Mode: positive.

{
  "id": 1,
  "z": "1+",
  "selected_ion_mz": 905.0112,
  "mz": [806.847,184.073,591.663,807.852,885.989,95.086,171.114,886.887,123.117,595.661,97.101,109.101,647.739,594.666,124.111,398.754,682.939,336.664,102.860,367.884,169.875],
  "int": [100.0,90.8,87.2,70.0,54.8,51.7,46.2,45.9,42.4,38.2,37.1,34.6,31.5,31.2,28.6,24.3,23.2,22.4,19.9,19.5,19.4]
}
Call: Small ions: 123.117 C9H15+, 109.101 C8H13+, 97.101 C7H13+, 95.086 C7H11+. RT 4452 s.

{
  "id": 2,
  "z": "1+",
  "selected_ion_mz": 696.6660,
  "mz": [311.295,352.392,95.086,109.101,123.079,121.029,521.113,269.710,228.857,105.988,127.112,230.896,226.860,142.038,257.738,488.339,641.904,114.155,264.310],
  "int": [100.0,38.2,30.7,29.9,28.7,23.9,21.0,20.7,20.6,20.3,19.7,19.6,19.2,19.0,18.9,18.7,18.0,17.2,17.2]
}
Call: Best ion formula, uncertain: C47H86NO2+. RT 4410 s.

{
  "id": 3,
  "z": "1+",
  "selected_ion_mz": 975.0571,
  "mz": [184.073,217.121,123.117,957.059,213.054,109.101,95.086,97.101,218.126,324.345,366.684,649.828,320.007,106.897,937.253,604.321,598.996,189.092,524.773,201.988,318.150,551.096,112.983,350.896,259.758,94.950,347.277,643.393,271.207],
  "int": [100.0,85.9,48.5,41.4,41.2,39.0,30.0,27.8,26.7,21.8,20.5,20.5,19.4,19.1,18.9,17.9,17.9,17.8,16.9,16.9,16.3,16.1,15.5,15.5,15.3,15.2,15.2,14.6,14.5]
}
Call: Small ions: 123.117 C9H15+, 109.101 C8H13+, 97.101 C7H13+, 95.086 C7H11+. RT 4428 s.

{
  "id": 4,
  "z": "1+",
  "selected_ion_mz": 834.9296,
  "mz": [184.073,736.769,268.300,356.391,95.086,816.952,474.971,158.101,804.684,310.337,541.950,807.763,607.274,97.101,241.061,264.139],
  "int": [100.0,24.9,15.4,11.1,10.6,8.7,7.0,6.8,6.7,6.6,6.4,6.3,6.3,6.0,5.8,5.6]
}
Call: Small ions: 97.101 C7H13+, 95.086 C7H11+. RT 4445 s.

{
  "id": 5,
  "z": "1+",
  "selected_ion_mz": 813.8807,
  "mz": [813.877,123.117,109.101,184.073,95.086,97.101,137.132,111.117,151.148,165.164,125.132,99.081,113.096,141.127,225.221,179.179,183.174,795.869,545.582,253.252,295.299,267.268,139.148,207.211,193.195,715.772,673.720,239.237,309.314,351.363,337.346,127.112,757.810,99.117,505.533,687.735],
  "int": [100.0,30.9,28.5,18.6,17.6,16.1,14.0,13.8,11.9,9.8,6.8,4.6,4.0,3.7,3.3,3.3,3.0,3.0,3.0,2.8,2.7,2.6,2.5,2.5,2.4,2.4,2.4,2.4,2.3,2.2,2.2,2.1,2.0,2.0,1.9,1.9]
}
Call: Small ions: 165.164 C12H21+, 151.148 C11H19+, 139.148 C10H19+, 137.132 C10H17+, 125.132 C9H17+, 123.117 C9H15+, 111.117 C8H15+, 109.101 C8H13+, 99.117 C7H15+, 97.101 C7H13+, 95.086 C7H11+. RT 4407 s.

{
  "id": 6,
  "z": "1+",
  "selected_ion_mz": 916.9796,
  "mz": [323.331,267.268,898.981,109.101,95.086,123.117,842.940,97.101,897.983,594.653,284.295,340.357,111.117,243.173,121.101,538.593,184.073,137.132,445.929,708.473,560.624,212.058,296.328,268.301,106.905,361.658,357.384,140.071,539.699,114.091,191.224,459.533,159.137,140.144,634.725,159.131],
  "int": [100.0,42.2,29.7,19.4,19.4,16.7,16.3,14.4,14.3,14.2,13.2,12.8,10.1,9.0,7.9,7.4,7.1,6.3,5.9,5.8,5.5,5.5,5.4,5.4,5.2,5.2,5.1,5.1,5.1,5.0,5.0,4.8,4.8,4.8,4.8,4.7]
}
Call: Small ions: 123.117 C9H15+, 111.117 C8H15+, 109.101 C8H13+, 97.101 C7H13+, 95.086 C7H11+. RT 4398 s.

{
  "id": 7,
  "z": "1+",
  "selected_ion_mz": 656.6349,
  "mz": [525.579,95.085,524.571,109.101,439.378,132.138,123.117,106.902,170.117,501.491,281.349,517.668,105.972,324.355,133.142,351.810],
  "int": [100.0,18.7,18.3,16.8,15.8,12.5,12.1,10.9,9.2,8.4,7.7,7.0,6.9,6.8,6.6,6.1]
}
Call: Best ion formula, uncertain: C44H82NO2+. A better scan would help confirm this. RT 4399 s.

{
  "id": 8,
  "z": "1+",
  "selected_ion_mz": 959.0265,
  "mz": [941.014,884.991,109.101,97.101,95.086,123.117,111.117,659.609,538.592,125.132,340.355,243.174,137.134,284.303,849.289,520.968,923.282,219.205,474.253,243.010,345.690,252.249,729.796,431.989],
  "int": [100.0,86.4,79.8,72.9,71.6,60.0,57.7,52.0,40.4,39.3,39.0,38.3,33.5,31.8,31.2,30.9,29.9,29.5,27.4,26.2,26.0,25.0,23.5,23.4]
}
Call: Best ion formula, uncertain: C65H132NO2+. RT 4429 s.
Fragment ions: 95.086 = C7H11+; 97.101 = C7H13+; 109.101 = C8H13+; 111.117 = C8H15+; 123.117 = C9H15+; 125.132 = C9H17+; 137.134 = C10H17+; 538.592 = C36H76NO+; 884.991 = C62H126N+ loss of C3H6O2; 941.014 = C65H130NO+ loss of H2O

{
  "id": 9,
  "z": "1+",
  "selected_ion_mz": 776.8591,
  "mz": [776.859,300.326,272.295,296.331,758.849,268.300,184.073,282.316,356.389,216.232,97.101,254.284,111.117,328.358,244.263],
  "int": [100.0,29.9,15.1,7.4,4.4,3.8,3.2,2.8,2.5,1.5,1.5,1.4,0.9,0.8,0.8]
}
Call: Precursor loses H2O to 758.849. Small ions: 97.101 C7H13+. RT 4402 s.

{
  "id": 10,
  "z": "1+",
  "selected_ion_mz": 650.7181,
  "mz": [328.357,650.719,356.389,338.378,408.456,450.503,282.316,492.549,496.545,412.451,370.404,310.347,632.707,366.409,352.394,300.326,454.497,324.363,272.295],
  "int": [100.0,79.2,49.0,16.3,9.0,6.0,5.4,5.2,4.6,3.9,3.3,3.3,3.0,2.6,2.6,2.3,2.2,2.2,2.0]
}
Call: Best ion formula, uncertain: C44H92NO+. RT 4451 s.
Fragment ions: 282.316 = C19H40N+; 328.357 = C21H46NO+; 338.378 = C23H48N+; 356.389 = C23H50NO+; 408.456 = C28H58N+; 450.503 = C31H64N+; 492.549 = C34H70N+; 496.545 = C33H70NO+; 650.719 = precursor

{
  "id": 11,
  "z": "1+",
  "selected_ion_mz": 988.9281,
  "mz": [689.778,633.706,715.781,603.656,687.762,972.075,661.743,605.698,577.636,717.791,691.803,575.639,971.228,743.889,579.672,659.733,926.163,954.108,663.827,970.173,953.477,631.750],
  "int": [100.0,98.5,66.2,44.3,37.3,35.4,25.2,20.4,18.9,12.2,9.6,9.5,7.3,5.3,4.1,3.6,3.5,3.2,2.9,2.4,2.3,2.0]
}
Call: The ion is C63H122NO6+. A better scan would help confirm this. RT 4404 s.

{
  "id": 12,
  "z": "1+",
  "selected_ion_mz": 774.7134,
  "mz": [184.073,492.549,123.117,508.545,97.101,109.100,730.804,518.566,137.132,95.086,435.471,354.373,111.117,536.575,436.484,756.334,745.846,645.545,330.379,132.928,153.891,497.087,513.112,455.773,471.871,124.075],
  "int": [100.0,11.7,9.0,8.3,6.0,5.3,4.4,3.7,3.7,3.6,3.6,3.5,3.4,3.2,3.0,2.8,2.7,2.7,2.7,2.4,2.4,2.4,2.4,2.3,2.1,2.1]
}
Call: Small ions: 123.117 C9H15+, 97.101 C7H13+. RT 4420 s.

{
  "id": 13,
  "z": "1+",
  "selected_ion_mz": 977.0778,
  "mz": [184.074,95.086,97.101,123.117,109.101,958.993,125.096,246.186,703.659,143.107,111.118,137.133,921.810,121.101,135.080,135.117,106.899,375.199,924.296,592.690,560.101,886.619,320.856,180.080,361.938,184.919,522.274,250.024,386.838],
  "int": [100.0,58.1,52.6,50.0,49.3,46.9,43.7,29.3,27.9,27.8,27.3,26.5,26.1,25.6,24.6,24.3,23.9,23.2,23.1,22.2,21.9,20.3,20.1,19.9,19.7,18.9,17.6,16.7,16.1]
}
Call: Small ions: 137.133 C10H17+, 135.117 C10H15+, 123.117 C9H15+, 121.101 C9H13+, 111.118 C8H15+, 109.101 C8H13+, 97.101 C7H13+, 95.086 C7H11+. RT 4432 s.

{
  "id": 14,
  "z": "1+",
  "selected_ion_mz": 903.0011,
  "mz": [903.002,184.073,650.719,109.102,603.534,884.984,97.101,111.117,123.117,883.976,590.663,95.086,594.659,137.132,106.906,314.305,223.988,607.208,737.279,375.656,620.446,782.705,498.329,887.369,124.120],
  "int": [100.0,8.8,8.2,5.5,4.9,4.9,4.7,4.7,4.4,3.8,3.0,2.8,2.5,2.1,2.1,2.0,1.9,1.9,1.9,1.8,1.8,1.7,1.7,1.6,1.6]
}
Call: Small ions: 123.117 C9H15+, 111.117 C8H15+, 109.102 C8H13+, 97.101 C7H13+, 95.086 C7H11+. RT 4443 s.

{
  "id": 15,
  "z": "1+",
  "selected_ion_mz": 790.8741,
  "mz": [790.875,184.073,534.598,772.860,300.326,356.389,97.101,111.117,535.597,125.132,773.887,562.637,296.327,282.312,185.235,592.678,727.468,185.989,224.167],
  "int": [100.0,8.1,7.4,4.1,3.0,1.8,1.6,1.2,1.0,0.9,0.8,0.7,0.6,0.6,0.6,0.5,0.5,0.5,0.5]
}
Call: Precursor loses H2O to 772.860. Small ions: 125.132 C9H17+, 111.117 C8H15+, 97.101 C7H13+. RT 4401 s.

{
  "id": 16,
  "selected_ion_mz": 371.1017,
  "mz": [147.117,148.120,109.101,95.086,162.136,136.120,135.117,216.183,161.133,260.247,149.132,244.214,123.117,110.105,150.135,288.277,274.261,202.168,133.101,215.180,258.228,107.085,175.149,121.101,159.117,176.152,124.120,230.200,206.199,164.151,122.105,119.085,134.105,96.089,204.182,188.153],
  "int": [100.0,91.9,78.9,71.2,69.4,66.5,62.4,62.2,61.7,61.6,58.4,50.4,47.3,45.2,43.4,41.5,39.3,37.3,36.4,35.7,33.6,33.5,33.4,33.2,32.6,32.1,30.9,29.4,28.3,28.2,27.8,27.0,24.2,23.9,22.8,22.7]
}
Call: Small ions: 161.133 C12H17+, 159.117 C12H15+, 149.132 C11H17+, 147.117 C11H15+, 135.117 C10H15+, 133.101 C10H13+, 123.117 C9H15+, 121.101 C9H13+, 119.085 C9H11+, 109.101 C8H13+, 107.085 C8H11+, 95.086 C7H11+. RT 4417 s.

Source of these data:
Source: Homo sapiens
MS platform: LTQ Orbitrap Velos
Time: 12 h
Method: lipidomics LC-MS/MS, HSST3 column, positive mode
Treatment: mock infection (control)
Material: primary lung fibroblasts
Data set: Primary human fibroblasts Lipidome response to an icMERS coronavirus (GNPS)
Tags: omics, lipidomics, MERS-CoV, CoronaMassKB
